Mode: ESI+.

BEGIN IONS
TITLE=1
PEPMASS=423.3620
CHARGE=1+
69.0701 7 C5H9+
81.0701 11 C6H9+
95.0854 12 C7H11+
107.0852 7 C8H11+
109.1009 9 C8H13+
121.1012 9 C9H13+
123.1166 10 C9H15+
149.1320 9 C11H17+
180.9891 14
423.3626 100 C30H47O+ (precursor)
END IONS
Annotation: Tentative composition C30H47O+. Estimated probability 0.81. Retention 9.3 min.

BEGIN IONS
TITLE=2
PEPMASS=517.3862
66.0055 5
130.9302 6
155.0882 7
233.0939 10
233.1147 100 C12H18NaO3+
261.1462 32 C14H22NaO3+
465.1948 6
468.3774 7
517.3851 95 C30H54NaO5+ (precursor)
END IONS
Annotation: C30H54NaO5+; most likely C30H54O5 as [M+Na]+. No structure assigned. This ion alone may not settle the call. Estimated probability 0.70. Retention 9.4 min.

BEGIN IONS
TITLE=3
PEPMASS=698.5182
67.0546 49 C5H7+
83.0856 27 C6H11+
97.1012 54 C7H13+
109.1011 65 C8H13+
125.0960 65 C8H13O+
189.1119 53 C9H17O4+
227.1276 100 C12H19O4+
399.2384 48 C21H35O7+
493.3877 28 C30H53O5+
509.3828 28 C30H53O6+ (C9H19NO3 lost)
END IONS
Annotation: Tentative composition C39H72NO9+. Retention 9.3 min.

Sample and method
Source given for the study: environmental samples
Mass spectrometer: Q Exactive
Preparation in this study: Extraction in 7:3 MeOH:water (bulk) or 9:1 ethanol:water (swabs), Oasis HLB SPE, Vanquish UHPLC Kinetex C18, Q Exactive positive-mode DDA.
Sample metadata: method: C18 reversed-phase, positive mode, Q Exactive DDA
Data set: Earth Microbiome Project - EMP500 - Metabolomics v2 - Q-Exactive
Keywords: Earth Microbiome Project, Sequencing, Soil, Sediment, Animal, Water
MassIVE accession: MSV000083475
